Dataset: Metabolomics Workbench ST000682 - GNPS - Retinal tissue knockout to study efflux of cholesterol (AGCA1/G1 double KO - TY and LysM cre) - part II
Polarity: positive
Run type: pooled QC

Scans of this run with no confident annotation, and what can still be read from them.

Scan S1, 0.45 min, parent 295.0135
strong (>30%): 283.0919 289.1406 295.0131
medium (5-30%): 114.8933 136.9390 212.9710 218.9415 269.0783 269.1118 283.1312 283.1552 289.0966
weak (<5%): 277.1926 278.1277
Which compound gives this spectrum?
Reads as inorganic or metal-containing ion. This scan alone may not settle the call. (p = 0.77)

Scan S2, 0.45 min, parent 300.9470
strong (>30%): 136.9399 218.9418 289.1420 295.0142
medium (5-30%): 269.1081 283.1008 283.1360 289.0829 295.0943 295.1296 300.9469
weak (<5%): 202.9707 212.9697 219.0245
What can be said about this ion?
Reads as inorganic or metal-containing ion. (p = 0.80)

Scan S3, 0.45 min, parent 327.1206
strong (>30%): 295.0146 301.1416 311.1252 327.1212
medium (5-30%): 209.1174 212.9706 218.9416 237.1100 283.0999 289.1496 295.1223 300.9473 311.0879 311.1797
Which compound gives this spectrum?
Tentative composition C17H20NaO5+.

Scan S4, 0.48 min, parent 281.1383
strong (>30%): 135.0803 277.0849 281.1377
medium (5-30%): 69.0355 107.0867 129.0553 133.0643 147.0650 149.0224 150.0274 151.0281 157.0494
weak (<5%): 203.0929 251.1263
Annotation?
Ion C15H21O5+, likely [M+H]+ of C15H20O5; structure open. Class: Benzene and substituted derivatives. This scan alone may not settle the call. (p = 0.92).
Peak assignments: 107.0867: C8H11+; 129.0553: C6H9O3+; 133.0643: C9H9O+; 135.0803: C9H11O+; 147.0650: C6H11O4+; 157.0494: C7H9O4+; 281.1377: precursor
Structure candidates for C15H20O5 [M+H]+, most likely first: CCCCOC(=O)c1ccccc1C(=O)OCCCO (in silico) 0.10; 1-O-butyl 2-O-(2-methoxyethyl) benzene-1,2-dicarboxylate, CCCCOC(=O)c1ccccc1C(=O)OCCOC 0.07; CCCCOC(=O)c1ccccc1C(=O)OCC(C)O (in silico) 0.04; none of these 0.79

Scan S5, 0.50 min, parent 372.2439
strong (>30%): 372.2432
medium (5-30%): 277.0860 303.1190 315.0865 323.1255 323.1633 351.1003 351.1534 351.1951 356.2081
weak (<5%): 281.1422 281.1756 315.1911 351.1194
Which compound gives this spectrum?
Tentative composition C25H30N3+.

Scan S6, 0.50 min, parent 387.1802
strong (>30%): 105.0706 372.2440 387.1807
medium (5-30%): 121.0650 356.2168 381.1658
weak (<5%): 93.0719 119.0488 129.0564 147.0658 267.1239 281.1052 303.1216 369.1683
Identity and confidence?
[M+H]+ of C22H26O6; best candidate, uncertain: Cc1ccc(C2OC3COC(c4ccc(C)cc4)OC3C(C(O)CO)O2)cc1. (p = 0.61).
Peak assignments: 105.0706: C8H9+; 119.0488: C8H7O+; 121.0650: C8H9O+; 147.0658: C6H11O4+; 267.1239: C14H19O5+; 387.1807: precursor
Structure candidates for C22H26O6 [M+H]+, most likely first: Cc1ccc(C2OC3COC(c4ccc(C)cc4)OC3C(C(O)CO)O2)cc1 0.61; Cc1ccccc1C1OC2COC(c3ccccc3C)OC2C(C(O)CO)O1 0.03; none of these 0.36

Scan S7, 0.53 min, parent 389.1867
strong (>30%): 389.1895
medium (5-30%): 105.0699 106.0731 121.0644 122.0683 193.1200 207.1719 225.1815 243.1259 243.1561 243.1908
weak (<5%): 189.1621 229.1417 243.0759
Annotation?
Small ions: 105.0699 C8H9+.

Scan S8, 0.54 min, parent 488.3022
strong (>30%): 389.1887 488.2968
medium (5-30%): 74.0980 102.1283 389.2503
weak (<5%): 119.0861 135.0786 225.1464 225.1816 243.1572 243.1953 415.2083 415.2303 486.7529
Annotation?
Small ions: 119.0861 C9H11+, 102.1283 C6H16N+.

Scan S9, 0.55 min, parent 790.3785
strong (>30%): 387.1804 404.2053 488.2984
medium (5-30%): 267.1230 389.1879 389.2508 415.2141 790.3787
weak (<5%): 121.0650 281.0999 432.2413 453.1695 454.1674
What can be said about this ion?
Tentative composition C44H56NO12+. This ion alone may not settle the call. (p = 0.62).
Peak assignments: 267.1230: C14H19O5+; 387.1804: C22H27O6+; 389.2508: C27H33O2+; 415.2141: C24H31O6+; 790.3787: precursor

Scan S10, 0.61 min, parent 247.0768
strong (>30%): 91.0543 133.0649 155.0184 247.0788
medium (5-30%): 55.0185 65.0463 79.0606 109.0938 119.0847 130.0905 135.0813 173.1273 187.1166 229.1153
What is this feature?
Small ions: 91.0543 C7H7+, 55.0185 C3H3O+. Commonly read as 91.0543 (benzyl or tropylium), though other structures fit.

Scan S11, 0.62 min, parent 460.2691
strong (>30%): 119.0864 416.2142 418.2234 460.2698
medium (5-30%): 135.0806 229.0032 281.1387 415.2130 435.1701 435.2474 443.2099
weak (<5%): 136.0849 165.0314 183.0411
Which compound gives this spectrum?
Mass differences fit C3H6 to 418.2234, C2H7N to 415.2130. Small ions: 119.0864 C9H11+.

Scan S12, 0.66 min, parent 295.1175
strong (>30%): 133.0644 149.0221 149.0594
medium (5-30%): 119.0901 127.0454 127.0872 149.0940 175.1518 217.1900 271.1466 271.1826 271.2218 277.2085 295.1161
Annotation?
Tentative composition C15H19O6+. (p = 0.55).
Peak assignments: 133.0644: C9H9O+; 149.0594: C9H9O2+; 295.1161: precursor

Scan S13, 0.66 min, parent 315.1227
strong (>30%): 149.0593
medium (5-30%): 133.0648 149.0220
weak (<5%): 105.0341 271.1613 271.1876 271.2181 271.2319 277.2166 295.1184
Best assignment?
[M+H]+ of C18H18O5; best candidate, uncertain: Diethylene glycol dibenzoate, O=C(OCCOCCOC(=O)c1ccccc1)c1ccccc1. (p = 0.52).
Peak assignments: 105.0341: C7H5O+; 133.0648: C9H9O+; 149.0593: C9H9O2+
Structure candidates for C18H18O5 [M+H]+, most likely first: Diethylene glycol dibenzoate, O=C(OCCOCCOC(=O)c1ccccc1)c1ccccc1 0.52; 2,2'-[Oxybis(2,1-ethanediyloxy)]dibenzaldehyde, O=Cc1ccccc1OCCOCCOc1ccccc1C=O 0.03; none of these 0.45

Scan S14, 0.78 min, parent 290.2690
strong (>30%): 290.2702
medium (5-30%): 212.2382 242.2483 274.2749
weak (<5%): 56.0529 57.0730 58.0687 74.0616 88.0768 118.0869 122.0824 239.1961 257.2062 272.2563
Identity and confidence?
Ion formula C16H36NO3+; adduct and structure open. (p = 0.95).
Peak assignments: 88.0768: C4H10NO+; 118.0869: C5H12NO2+; 122.0824: C4H12NO3+; 212.2382: C14H30N+; 242.2483: C15H32NO+; 290.2702: precursor
Structure candidates for C16H36NO3 [M]+, most likely first: dodecyl-hydroxy-bis(2-hydroxyethyl)azanium, CCCCCCCCCCCC[N+](O)(CCO)CCO 0.20; none of these 0.80

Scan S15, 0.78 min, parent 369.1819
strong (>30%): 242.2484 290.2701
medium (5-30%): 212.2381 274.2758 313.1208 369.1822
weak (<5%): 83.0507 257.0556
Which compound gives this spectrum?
Tentative composition C21H25N2O4+. This scan alone may not settle the call. Some main peaks are unassigned, so the spectrum may be mixed.

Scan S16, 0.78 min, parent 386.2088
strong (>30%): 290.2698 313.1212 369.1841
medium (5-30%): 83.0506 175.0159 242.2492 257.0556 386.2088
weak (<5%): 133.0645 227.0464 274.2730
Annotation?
Tentative composition C19H33NO5P+. (p = 0.57).
Peak assignments: 175.0159: C6H8O4P+; 313.1212: C15H22O5P+; 369.1841: C19H30O5P+; 386.2088: precursor

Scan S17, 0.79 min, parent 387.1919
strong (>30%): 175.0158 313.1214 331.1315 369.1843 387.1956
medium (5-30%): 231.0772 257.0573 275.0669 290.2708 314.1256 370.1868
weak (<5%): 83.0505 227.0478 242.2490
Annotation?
Tentative composition C19H32O6P+. (p = 0.58).
Peak assignments: 175.0158: C6H8O4P+; 227.0478: C10H12O4P+; 231.0772: C10H16O4P+; 257.0573: C11H14O5P+; 275.0669: C11H16O6P+; 313.1214: C15H22O5P+; 331.1315: C15H24O6P+; 369.1843: C19H30O5P+; 387.1956: precursor
Structure candidates for C19H31O6P [M+H]+, most likely first: CC(C)(C)c1ccc(OP2(=O)OCC(CO)(CO)CO2)c(C(C)(C)C)c1 (in silico) 0.14; none of these 0.86

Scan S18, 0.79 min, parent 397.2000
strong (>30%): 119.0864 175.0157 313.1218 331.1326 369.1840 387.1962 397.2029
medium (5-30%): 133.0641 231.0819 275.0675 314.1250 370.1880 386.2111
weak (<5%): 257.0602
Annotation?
Mass differences fit HCN to 370.1880. Small ions: 119.0864 C9H11+.

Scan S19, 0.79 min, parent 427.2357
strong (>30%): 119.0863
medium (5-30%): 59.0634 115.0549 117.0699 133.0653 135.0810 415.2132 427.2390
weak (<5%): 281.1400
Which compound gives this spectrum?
Small ions: 119.0863 C9H11+, 117.0699 C9H9+, 115.0549 C9H7+.

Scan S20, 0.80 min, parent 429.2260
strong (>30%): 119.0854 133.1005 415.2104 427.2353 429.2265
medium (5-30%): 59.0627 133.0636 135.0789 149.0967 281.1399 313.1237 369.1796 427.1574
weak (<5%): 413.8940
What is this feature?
Tentative composition C25H33O6+. (p = 0.71).
Peak assignments: 119.0854: C9H11+; 133.1005: C10H13+; 149.0967: C10H13O+; 281.1399: C15H21O5+; 313.1237: C22H17O2+; 415.2104: C24H31O6+; 429.2265: precursor
Structure candidates for C25H32O6 [M+H]+, most likely first: Cc1ccc(C2OC3COC(c4ccc(C(C)C)cc4)OC3C(C(O)CO)O2)cc1C 0.09; Cc1ccc(C2OCC3OC(c4ccc(C(C)C)cc4)OC(C(O)CO)C3O2)cc1C 0.05; none of these 0.86

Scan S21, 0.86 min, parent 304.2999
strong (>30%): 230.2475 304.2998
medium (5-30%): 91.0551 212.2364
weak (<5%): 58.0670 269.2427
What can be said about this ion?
Tentative composition C21H38N+. This scan alone may not settle the call.

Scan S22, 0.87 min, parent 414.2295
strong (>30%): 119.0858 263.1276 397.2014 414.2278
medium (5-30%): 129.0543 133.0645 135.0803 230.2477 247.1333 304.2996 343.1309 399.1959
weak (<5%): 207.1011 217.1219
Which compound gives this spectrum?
Ion C24H32NO5+, likely [M+NH4]+ of C24H28O5; structure open. (p = 0.87).
Peak assignments: 119.0858: C9H11+; 129.0543: C6H9O3+; 133.0645: C9H9O+; 135.0803: C9H11O+; 207.1011: C12H15O3+; 217.1219: C14H17O2+; 247.1333: C15H19O3+; 263.1276: C15H19O4+; 397.2014: C24H29O5+; 414.2278: precursor

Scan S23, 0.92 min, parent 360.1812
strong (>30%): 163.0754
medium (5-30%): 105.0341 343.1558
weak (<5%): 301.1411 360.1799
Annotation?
Tentatively Di(propylene glycol) dibenzoate, CC(COCC(C)OC(=O)c1ccccc1)OC(=O)c1ccccc1 or a related isomer (C20H22O5, [M+NH4]+). (p = 0.58).
Peak assignments: 105.0341: C7H5O+; 163.0754: C10H11O2+; 343.1558: C20H23O5+; 360.1799: precursor
Structure candidates for C20H22O5 [M+NH4]+, most likely first: Di(propylene glycol) dibenzoate, CC(COCC(C)OC(=O)c1ccccc1)OC(=O)c1ccccc1 0.40; 3-(3-benzoyloxypropoxy)propyl benzoate, O=C(OCCCOCCCOC(=O)c1ccccc1)c1ccccc1 0.08; 2-(2-benzoyloxypropoxy)propyl benzoate, CC(COC(=O)c1ccccc1)OCC(C)OC(=O)c1ccccc1 0.04; 2-(1-benzoyloxypropan-2-yloxy)propyl benzoate, CC(COC(=O)c1ccccc1)OC(C)COC(=O)c1ccccc1 0.03; none of these 0.45

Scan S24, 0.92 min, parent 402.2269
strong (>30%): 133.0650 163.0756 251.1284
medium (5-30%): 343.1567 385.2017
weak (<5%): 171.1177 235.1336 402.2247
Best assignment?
Tentative composition C23H32NO5+. (p = 0.67).
Peak assignments: 133.0650: C9H9O+; 163.0756: C10H11O2+; 235.1336: C14H19O3+; 251.1284: C14H19O4+; 343.1567: C20H23O5+; 385.2017: C23H29O5+; 402.2247: precursor

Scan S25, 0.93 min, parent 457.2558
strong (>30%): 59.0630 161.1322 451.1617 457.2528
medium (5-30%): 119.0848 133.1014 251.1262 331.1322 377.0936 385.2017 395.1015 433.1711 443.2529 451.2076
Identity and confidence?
Small ions: 161.1322 C12H17+, 133.1014 C10H13+.

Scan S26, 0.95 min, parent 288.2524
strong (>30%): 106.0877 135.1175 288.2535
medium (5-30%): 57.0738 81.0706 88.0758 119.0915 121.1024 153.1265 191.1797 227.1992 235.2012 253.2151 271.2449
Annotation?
Mass differences fit H2O + NH3 to 253.2151. Small ions: 88.0758 C4H10NO+, 81.0706 C6H9+.

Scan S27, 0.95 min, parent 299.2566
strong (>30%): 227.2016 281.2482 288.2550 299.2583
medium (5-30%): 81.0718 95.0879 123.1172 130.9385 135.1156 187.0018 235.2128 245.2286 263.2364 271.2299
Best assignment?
Tentative composition C18H35O3+. This scan alone may not settle the call.

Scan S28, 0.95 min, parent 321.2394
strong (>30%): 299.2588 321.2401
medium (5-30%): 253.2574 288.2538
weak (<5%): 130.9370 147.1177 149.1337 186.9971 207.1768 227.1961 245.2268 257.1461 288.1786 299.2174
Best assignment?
Ion formula C18H34NaO3+; adduct and structure open. This ion alone may not settle the call.

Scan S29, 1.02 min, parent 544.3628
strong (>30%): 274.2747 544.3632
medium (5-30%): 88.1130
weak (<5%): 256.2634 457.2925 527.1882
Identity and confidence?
Tentative formulas, best first: C32H50NO6+ 0.42. Small ions: 88.1130 C5H14N+.
